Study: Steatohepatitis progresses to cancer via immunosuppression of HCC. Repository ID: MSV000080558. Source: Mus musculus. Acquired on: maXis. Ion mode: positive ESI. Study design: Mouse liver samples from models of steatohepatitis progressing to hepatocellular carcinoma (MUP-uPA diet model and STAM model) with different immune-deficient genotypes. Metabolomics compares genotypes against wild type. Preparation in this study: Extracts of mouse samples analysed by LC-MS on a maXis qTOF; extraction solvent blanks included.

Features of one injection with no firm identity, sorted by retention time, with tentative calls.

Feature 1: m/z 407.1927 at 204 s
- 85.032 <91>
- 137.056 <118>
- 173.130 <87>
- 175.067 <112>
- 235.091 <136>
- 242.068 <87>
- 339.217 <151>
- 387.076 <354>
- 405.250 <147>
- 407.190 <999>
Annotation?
The ion is C22H28N2NaO4+. This ion alone may not settle the call.

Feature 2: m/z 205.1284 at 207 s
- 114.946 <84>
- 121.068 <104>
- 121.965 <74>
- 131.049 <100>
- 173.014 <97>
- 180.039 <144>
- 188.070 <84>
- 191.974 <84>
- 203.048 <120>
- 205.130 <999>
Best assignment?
Tentative composition C10H18N2NaO+. A better scan would help confirm this.

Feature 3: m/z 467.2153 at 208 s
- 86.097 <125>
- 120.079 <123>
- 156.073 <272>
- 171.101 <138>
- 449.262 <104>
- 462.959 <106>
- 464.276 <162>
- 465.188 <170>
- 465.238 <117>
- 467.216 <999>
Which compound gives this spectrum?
Tentative composition C24H32N2NaO6+. This ion alone may not settle the call.

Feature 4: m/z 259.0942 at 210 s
- 107.048 <83> [C7H7O+]
- 121.062 <11>
- 139.037 <540> [C7H7O3+]
- 140.040 <39>
- 153.054 <60> [C8H9O3+]
- 259.094 <999> [C15H15O4+ (precursor)]
What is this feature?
C15H15O4+; most likely C15H14O4 as [M+H]+. No structure assigned.
Possible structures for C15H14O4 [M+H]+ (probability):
  Apigeniflavan, Oc1ccc(C2CCc3c(O)cc(O)cc3O2)cc1 13%
  5'-Hydroxyequol, Oc1ccc(C2COc3cc(O)cc(O)c3C2)cc1 11%
  not listed 76%

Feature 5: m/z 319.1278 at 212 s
- 84.079 <140> [C5H10N+]
- 135.123 <156>
- 156.076 <152>
- 188.065 <429>
- 199.118 <177>
- 215.090 <177> [C10H15O5+]
- 256.095 <493> [C15H14NO3+ (loss of CH5NO2)]
- 287.077 <177>
- 302.100 <999> [C16H16NO5+ (loss of NH3)]
- 317.183 <148>
Identity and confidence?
The ion is C16H19N2O5+. A better scan would help confirm this.

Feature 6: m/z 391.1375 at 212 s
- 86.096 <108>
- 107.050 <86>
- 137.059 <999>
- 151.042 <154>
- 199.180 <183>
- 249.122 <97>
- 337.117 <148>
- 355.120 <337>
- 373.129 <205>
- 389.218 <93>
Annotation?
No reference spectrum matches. Ranked ion formulas (unconfirmed): C19H24N2O5P+ 0.12. Small ions: 86.096 C5H12N+.

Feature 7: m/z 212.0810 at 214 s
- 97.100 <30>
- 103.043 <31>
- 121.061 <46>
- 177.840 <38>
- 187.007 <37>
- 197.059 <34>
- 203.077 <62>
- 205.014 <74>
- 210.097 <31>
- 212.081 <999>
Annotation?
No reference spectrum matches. No formula scored well. Small ions: 97.100 C7H13+.

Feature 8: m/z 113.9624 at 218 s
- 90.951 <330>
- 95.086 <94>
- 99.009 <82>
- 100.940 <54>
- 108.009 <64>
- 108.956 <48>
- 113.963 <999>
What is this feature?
Reads as inorganic or metal-containing ion.

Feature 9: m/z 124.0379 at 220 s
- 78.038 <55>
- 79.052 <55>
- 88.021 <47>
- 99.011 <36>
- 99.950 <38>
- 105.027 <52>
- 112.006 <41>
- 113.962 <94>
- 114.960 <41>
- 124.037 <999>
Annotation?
The ion is C6H6NO2+. A better scan would help confirm this.

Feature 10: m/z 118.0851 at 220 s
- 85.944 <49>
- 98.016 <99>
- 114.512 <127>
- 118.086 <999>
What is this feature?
Tentative composition C5H12NO2+. A better scan would help confirm this.

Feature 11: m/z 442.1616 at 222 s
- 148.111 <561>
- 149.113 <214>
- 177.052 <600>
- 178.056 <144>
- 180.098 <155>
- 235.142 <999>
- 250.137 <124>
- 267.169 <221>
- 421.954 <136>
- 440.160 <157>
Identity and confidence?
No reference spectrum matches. No formula scored well. Small ions: 148.111 C10H14N+.

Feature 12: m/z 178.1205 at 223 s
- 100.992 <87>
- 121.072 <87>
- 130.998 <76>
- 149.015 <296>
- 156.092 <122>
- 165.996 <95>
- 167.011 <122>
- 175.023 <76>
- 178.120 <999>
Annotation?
Tentative composition C11H16NO+. A better scan would help confirm this.

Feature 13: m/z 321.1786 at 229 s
- 108.080 <143> [C7H10N+]
- 126.092 <173> [C7H12NO+]
- 150.089 <283> [C9H12NO+]
- 168.101 <326> [C9H14NO2+]
- 178.085 <260> [C10H12NO2+]
- 196.098 <278>
- 275.176 <143>
- 293.181 <168>
- 303.168 <599> [C17H23N2O3+ (loss of H2O)]
- 321.175 <999> [C17H25N2O4+ (precursor)]
Which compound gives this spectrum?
The ion is C17H25N2O4+. A better scan would help confirm this.

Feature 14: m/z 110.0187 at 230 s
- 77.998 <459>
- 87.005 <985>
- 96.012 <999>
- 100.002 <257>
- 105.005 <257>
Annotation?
Probably not a sample metabolite as such: magnesium adduct ion, MgC2H7O2Na+. A better scan would help confirm this.

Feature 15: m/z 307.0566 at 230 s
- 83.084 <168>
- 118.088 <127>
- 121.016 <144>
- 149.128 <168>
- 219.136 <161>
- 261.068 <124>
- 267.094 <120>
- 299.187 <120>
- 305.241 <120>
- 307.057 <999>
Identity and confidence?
Tentative composition C16H12NaO5+. This ion alone may not settle the call. Much of the strong signal is not assigned to this ion.

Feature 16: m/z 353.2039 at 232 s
- 136.075 <279> [C8H10NO+]
- 164.069 <657> [C9H10NO2+]
- 165.069 <141> [C13H9+]
- 179.111 <122>
- 182.081 <999> [C9H12NO3+]
- 224.063 <141>
- 271.063 <157>
- 273.165 <118> [C14H25O5+ (loss of C4H4N2)]
- 343.716 <115>
- 345.422 <122>
Which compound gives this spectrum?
Tentative composition C18H29N2O5+. A better scan would help confirm this.

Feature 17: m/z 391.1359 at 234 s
- 125.056 <143>
- 149.059 <589> [C9H9O2+]
- 150.062 <136>
- 153.054 <683> [C8H9O3+]
- 195.063 <999> [C10H11O4+]
- 196.065 <279>
- 203.069 <364> [C12H11O3+]
- 285.107 <138> [C17H17O4+]
- 371.109 <765>
- 372.113 <216>
Best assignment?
Tentative composition C20H23O8+. A better scan would help confirm this.

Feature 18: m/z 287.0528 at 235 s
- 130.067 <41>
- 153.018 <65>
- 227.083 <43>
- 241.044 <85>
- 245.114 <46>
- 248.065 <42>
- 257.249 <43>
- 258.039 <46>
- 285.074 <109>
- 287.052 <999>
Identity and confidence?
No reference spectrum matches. No formula scored well.

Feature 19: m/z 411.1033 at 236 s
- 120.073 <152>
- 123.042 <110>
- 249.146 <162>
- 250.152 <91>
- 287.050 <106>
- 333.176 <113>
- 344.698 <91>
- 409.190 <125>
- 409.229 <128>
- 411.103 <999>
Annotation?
The ion is C20H20NaO8+. This ion alone may not settle the call.

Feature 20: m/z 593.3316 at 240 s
- 166.083 <79>
- 343.165 <247>
- 344.164 <93> [C23H22NO2+]
- 345.178 <341> [C19H25N2O4+]
- 346.181 <138>
- 468.248 <350>
- 470.265 <148>
- 590.342 <99>
- 591.315 <124>
- 593.333 <999> [C33H45N4O6+ (precursor)]
Annotation?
C33H45N4O6+; most likely C33H44N4O6 as [M+H]+. No structure assigned.
Possible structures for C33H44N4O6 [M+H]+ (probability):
  Urobilinogen, CCC1=C(C)C(Cc2[nH]c(Cc3[nH]c(CC4NC(=O)C(C)=C4CC)c(C)c3CCC(=O)O)c(CCC(=O)O)c2C)NC1=O 47%
  C=CC1=C(C)C(Cc2[nH]c(CC3=C(CCC(=O)O)C(C)C(=CC4NC(=O)C(C)C4CC)N3)c(CCC(=O)O)c2C)NC1=O 5%
  CCC1=C(C)C(CC2=C(C)C(CCC(=O)O)C(=Cc3[nH]c(CC4=C(CC)C(C)C(=O)N4)c(C)c3CCC(=O)O)N2)NC1=O 3%
  CCC1=C(C)C(Cc2[nH]c(Cc3[nH]c(CC4NC(=O)C(CC)=C4C)c(C)c3CCC(=O)O)c(CCC(=O)O)c2C)NC1=O 3%
  not listed 42%

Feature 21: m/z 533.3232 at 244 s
- 126.021 <526> [C2H8NO3S+]
- 252.207 <148>
- 288.126 <201>
- 337.209 <148> [C18H29N2O4+]
- 356.263 <148>
- 462.273 <269>
- 480.276 <999> [C26H42NO5S+ (loss of 2 H2O + NH3)]
- 498.288 <488> [C26H44NO6S+ (loss of H2O + NH3)]
- 516.295 <325> [C26H46NO7S+ (loss of NH3)]
- 520.264 <170>
What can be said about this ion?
[M+NH4]+ of C26H45NO7S; a weak lead is Taurocholic acid, CC(CCC(=O)NCCS(=O)(=O)O)C1CCC2C3C(O)CC4CC(O)CCC4(C)C3CC(O)C12C or something close to it.

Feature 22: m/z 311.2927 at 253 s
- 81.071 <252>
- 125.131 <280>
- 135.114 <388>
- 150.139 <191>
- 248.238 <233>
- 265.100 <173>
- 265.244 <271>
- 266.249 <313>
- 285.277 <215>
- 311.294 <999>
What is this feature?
Tentative composition C20H39O2+. A better scan would help confirm this. Much of the strong signal is not assigned to this ion.

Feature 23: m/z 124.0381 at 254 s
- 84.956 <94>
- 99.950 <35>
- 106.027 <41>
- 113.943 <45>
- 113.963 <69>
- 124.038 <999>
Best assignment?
The ion is C6H6NO2+. A better scan would help confirm this.

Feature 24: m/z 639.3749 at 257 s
- 245.127 <61> [C14H17N2O2+]
- 301.146 <101> [C12H21N4O5+]
- 343.167 <119> [C24H23O2+]
- 344.169 <300> [C16H26NO7+]
- 468.250 <593>
- 469.251 <230>
- 591.335 <66>
- 593.332 <635> [C33H45N4O6+ (loss of C2H6O)]
- 594.330 <287>
- 639.374 <999> [C35H51N4O7+ (precursor)]
Best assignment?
C35H51N4O7+; most likely C35H50N4O7 as [M+H]+. No structure assigned.

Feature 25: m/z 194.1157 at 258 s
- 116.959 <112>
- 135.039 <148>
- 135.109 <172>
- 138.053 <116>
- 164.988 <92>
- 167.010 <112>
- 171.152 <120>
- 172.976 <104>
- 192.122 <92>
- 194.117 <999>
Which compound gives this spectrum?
Tentative composition C11H16NO2+. A better scan would help confirm this.

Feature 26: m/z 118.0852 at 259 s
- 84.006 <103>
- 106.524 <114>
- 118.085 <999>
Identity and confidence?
Tentative composition C5H12NO2+. A better scan would help confirm this.

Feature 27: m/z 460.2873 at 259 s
- 130.050 <696> [C5H8NO3+]
- 147.112 <148>
- 148.060 <999> [C5H10NO4+]
- 149.069 <159>
- 270.164 <254>
- 293.208 <134> [C18H29O3+]
- 413.292 <141>
- 431.080 <173>
- 442.280 <491> [C23H40NO7+ (loss of H2O)]
- 446.906 <148>
Which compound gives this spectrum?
C23H42NO8+; most likely C23H41NO8 as [M+H]+. No structure assigned. A better scan would help confirm this.
Possible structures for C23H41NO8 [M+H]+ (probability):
  O=C(O)CCCCCCCC(O)CCCCCCCCC(=O)NC(CCC(=O)O)C(=O)O (in silico) 10%
  not listed 90%

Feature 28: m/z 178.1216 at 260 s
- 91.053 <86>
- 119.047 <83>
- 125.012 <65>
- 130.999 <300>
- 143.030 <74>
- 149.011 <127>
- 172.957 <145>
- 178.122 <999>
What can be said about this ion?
The ion is C11H16NO+. A better scan would help confirm this.

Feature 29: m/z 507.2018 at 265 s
- 116.061 <81>
- 166.044 <90>
- 295.067 <96>
- 341.033 <81>
- 409.232 <999> [C24H34NaO4+ (loss of H2O4S)]
- 410.204 <81>
- 410.245 <83>
- 446.134 <81>
- 469.316 <83>
- 504.256 <113>
Best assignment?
Tentative composition C24H36NaO8S+. This ion alone may not settle the call.

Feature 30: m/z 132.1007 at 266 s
- 86.024 <82>
- 86.097 <999> [C5H12N+ (loss of CH2O2)]
- 105.033 <56>
- 112.021 <82>
- 121.033 <56>
- 122.017 <61>
- 130.154 <51>
- 132.100 <363> [C6H14NO2+ (precursor)]
What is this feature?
C6H14NO2+; most likely C6H13NO2 as [M+H]+. No structure assigned. A better scan would help confirm this.
Possible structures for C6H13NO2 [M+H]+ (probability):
  Isoleucine, CCC(C)C(N)C(=O)O 23%
  Leucine, CC(C)CC(N)C(=O)O 4%
  not listed 73%

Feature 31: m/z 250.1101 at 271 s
- 129.071 <39> [C7H13S+]
- 136.128 <70>
- 137.127 <39>
- 149.069 <45>
- 166.102 <56>
- 174.005 <42>
- 182.047 <496> [C6H8N5S+ (loss of C5H8)]
- 211.084 <47>
- 240.115 <47>
- 250.109 <999> [C11H16N5S+ (precursor)]
Which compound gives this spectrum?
[M+H]+ of C11H15N5S; best candidate, uncertain: N-(3-methylbut-2-enyl)-2-methylsulfanyl-7H-purin-6-amine, CSc1nc(NCC=C(C)C)c2[nH]cnc2n1. A better scan would help confirm this.
Possible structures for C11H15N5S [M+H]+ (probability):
  N-(3-methylbut-2-enyl)-2-methylsulfanyl-7H-purin-6-amine, CSc1nc(NCC=C(C)C)c2[nH]cnc2n1 54%
  not listed 46%

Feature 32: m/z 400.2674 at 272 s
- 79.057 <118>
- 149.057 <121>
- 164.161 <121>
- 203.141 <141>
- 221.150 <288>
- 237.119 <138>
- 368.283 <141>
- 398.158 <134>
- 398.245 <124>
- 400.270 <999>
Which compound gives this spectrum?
Tentative composition C21H38NO6+. A better scan would help confirm this.

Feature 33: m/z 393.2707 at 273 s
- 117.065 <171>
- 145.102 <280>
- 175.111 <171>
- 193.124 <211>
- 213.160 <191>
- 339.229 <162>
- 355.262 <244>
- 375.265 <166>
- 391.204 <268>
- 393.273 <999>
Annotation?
Tentative composition C22H37N2O4+. A better scan would help confirm this.

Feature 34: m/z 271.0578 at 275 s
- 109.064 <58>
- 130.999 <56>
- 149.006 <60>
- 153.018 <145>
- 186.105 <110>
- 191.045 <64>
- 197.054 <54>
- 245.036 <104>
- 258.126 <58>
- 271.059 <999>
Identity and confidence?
Tentative composition C15H11O5+. A better scan would help confirm this.
